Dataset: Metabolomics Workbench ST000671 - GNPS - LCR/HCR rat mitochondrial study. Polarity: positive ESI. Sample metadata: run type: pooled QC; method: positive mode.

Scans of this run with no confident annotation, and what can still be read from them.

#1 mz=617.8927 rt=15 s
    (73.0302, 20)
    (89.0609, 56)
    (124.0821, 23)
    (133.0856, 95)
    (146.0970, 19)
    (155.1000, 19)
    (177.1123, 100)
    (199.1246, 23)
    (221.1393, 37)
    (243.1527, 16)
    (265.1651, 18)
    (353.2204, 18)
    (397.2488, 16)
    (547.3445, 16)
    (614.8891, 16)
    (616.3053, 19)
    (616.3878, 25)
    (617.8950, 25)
Small ions: 146.0970 C10H12N+, 89.0609 C4H9O2+. Possible markers: 89.0609 (polyethylene glycol unit).

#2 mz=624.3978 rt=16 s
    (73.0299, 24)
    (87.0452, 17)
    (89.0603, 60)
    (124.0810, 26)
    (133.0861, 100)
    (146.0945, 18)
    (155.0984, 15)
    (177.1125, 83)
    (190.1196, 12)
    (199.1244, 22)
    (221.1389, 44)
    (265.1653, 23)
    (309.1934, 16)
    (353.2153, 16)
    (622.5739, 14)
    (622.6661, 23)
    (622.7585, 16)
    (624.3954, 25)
Small ions: 89.0603 C4H9O2+, 87.0452 C4H7O2+. Possible markers: 89.0603 (polyethylene glycol unit).

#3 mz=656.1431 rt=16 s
    (89.0597, 44) = C4H9O2+
    (133.0861, 100) = C6H13O3+
    (146.0936, 14)
    (155.1012, 18)
    (175.0997, 13) = C11H13NO+•
    (177.1118, 81) = C8H17O4+
    (199.1246, 24)
    (221.1377, 43) = C10H21O5+
    (239.1413, 15)
    (243.1487, 20)
    (265.1688, 25) = C15H23NO3+•
    (309.1921, 20)
    (397.2410, 19)
    (503.3005, 13)
    (608.3745, 18)
    (654.3195, 15)
    (654.5073, 15)
    (656.1451, 29) = precursor
Tentative composition C27H30NO18+.

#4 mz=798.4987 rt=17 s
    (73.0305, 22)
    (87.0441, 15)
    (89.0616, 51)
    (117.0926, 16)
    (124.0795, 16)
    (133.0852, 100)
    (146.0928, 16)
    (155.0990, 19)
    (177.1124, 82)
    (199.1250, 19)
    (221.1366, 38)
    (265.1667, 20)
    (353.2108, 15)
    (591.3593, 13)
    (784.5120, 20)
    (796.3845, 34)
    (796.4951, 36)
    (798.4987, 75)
Small ions: 87.0441 C4H7O2+.

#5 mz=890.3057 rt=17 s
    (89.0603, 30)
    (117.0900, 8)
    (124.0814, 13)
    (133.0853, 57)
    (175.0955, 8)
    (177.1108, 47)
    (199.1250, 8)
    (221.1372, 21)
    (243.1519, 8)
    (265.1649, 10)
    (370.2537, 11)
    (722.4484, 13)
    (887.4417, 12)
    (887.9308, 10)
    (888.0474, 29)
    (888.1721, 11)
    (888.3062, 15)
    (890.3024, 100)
Small ions: 89.0603 C4H9O2+. Possible markers: 89.0603 (polyethylene glycol unit).

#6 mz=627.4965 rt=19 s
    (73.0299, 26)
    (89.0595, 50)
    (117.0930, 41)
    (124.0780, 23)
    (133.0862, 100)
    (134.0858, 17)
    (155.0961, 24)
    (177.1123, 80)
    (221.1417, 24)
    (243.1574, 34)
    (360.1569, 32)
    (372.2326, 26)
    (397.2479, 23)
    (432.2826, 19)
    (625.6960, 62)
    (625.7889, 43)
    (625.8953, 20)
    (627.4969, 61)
Tentative composition C40H67O5+.

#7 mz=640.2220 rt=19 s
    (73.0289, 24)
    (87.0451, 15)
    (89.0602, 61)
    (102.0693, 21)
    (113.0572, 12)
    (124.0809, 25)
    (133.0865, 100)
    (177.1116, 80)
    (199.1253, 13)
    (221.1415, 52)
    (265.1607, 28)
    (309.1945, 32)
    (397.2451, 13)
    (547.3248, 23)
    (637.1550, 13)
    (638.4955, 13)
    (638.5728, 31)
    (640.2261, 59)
Small ions: 133.0865 C6H13O3+, 89.0602 C4H9O2+, 87.0451 C4H7O2+, 73.0289 C3H5O2+. Possible markers: 133.0865 (polyethylene glycol unit), 89.0602 (polyethylene glycol unit).

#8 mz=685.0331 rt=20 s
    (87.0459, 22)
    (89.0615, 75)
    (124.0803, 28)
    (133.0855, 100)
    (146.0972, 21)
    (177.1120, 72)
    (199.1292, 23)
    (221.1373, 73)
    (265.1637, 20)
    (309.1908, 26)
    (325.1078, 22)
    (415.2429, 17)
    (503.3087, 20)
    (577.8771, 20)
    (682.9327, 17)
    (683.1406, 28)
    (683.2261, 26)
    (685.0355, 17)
Small ions: 146.0972 C10H12N+.

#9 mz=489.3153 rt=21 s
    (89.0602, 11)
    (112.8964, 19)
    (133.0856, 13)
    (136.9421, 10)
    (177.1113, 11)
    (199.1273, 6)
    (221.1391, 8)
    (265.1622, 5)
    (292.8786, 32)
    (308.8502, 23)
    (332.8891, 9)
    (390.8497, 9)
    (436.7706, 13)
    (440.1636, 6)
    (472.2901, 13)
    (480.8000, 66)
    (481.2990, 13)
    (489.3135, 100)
Neutral losses: NH3 to 472.2901. Small ions: 89.0602 C4H9O2+. Possible markers: 89.0602 (polyethylene glycol unit).

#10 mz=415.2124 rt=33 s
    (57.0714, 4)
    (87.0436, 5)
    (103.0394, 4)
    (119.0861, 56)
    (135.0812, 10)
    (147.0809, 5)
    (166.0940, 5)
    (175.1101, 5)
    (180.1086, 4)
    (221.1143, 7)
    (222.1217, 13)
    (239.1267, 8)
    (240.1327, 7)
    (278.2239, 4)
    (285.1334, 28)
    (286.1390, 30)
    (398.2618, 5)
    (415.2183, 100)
Small ions: 135.0812 C9H11O+, 119.0861 C9H11+, 103.0394 C4H7O3+, 87.0436 C4H7O2+.

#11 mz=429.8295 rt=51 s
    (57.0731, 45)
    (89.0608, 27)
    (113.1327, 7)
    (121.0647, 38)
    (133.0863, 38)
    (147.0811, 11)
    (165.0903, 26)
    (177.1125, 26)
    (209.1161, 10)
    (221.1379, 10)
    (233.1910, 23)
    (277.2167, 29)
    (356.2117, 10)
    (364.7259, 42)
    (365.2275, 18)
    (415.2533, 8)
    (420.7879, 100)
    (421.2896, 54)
Small ions: 113.1327 C8H17+, 89.0608 C4H9O2+. Possible markers: 89.0608 (polyethylene glycol unit).

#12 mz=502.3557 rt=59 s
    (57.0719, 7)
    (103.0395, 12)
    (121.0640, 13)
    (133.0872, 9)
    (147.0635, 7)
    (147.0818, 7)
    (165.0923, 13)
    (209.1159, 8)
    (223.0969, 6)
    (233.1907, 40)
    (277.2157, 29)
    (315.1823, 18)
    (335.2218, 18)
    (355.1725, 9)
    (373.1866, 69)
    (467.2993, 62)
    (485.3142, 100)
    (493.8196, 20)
Tentative composition C23H52NO10+. The call may need more than this one scan.

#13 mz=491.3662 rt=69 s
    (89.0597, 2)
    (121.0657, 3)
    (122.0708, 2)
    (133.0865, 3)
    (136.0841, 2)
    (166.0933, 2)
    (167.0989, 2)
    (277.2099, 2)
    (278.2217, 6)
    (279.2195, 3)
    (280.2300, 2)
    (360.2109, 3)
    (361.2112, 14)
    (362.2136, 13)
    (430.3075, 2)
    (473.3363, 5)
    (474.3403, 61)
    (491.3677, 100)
Neutral losses: NH3 to 474.3403. Small ions: 133.0865 C6H13O3+.

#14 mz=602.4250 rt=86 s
    (89.0603, 2)
    (101.0583, 1)
    (133.0869, 2)
    (165.0929, 1)
    (177.1136, 1)
    (259.2074, 2) = C18H27O+
    (277.2160, 1) = C18H29O2+
    (303.2364, 1)
    (347.2594, 1)
    (359.2063, 4) = C18H31O7+
    (417.2582, 2)
    (419.2696, 3)
    (447.2668, 3)
    (471.3301, 10) = C26H47O7+
    (494.3003, 2)
    (502.8138, 5)
    (585.4009, 14) = C32H57O9+ (loss of NH3)
    (602.4252, 100) = precursor
Tentative composition C32H60NO9+. Another ion of the same compound would help confirm this.

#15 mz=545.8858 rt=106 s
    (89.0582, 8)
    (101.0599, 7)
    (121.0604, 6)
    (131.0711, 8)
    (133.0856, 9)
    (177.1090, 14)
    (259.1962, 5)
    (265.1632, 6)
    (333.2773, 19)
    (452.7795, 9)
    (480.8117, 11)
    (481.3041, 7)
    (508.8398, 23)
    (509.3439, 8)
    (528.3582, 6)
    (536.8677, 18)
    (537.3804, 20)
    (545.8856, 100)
Small ions: 131.0711 C6H11O3+.

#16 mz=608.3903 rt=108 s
    (86.1034, 1)
    (104.1091, 1)
    (124.9990, 1)
    (184.0721, 27) = C9H12O4+•
    (186.0775, 2)
    (433.1964, 1)
    (478.3347, 2)
    (489.2351, 2)
    (496.3328, 13) = C28H49O5P+•
    (548.2972, 10)
    (608.3908, 100) = precursor
Tentative composition C30H59NO9P+.

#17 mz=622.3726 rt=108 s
    (124.9974, 5)
    (133.0922, 7)
    (184.0723, 100) = C5H15NO4P+
    (278.2191, 8)
    (604.3798, 3)
    (604.4270, 14)
    (605.4147, 51)
Likely the lipid PC 22:2;O2 (C30H56NO10P, [M+H]+). A better scan would help confirm this.

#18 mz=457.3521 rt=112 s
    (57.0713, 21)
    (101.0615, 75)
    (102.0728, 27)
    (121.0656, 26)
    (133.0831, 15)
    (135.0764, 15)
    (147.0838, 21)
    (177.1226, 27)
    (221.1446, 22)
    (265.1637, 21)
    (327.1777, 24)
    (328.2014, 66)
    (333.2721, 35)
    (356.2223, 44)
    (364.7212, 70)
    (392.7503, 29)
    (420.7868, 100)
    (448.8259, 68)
Small ions: 121.0656 C8H9O+.

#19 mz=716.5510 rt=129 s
    (89.0598, 1) = C4H9O2+
    (133.0862, 4) = C6H13O3+
    (177.1121, 2) = C8H17O4+
    (184.0714, 3)
    (221.1315, 1) = C17H17+
    (265.1669, 1)
    (309.1974, 2)
    (353.2142, 1)
    (464.3104, 1)
    (475.2227, 1)
    (503.3091, 14) = C22H47O12+
    (557.3923, 1) = C27H57O11+
    (657.3776, 1)
    (681.4953, 1)
    (698.4260, 3)
    (699.5009, 2)
    (699.5278, 2) = C36H75O12+ (loss of NH3)
    (716.5502, 100) = precursor
Tentative composition C36H78NO12+. The call may need more than this one scan.
Chance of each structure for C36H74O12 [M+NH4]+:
- 17% CCCCCCCCCCCCCCOCCOCCOCCOCCOCCOCCOCCOCCOCCOCCOCCO
- 83% something else

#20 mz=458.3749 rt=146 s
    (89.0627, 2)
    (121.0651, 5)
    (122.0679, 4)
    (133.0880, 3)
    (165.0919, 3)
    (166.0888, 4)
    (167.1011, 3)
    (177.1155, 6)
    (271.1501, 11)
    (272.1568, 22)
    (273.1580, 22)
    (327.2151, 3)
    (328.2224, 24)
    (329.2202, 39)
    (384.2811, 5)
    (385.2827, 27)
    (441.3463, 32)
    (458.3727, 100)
Tentative composition C26H50NO5+. The selected precursor is its M+2 isotope peak.

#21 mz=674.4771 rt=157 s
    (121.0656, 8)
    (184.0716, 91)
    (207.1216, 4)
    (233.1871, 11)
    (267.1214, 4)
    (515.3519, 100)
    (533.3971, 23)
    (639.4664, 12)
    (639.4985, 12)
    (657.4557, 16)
Neutral losses: NH3 to 657.4557. Small ions: 121.0656 C8H9O+.

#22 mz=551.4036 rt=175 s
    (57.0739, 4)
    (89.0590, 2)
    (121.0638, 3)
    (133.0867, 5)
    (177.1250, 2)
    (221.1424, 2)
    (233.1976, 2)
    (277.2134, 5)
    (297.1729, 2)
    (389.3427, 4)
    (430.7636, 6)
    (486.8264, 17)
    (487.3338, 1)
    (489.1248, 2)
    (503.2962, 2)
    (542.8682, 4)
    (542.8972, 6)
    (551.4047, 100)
Small ions: 133.0867 C6H13O3+, 89.0590 C4H9O2+. Possible markers: 133.0867 (polyethylene glycol unit).

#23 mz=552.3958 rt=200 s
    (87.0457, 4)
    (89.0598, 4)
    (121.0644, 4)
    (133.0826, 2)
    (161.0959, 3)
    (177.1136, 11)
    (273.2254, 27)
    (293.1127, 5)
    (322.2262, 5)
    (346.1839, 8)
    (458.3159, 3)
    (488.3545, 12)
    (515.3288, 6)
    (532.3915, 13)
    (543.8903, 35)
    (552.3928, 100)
Neutral losses: HF to 532.3915. Small ions: 89.0598 C4H9O2+.

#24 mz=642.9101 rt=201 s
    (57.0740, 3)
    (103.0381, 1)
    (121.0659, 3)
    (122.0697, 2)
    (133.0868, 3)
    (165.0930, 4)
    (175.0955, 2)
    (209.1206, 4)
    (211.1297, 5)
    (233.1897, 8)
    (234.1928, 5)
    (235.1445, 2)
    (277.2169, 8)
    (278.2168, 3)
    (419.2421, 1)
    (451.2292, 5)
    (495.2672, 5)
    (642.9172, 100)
Small ions: 133.0868 C6H13O3+, 121.0659 C8H9O+, 103.0381 C4H7O3+. Possible markers: 133.0868 (polyethylene glycol unit).

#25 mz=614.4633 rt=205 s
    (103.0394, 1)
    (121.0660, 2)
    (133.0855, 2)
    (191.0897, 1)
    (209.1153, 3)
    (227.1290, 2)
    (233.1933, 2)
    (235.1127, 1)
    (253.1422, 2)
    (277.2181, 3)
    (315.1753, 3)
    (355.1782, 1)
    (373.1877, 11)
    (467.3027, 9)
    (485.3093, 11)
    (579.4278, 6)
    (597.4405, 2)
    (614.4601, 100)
Neutral losses: NH3 to 597.4405, H2O + NH3 to 579.4278. Small ions: 121.0660 C8H9O+, 103.0394 C4H7O3+.
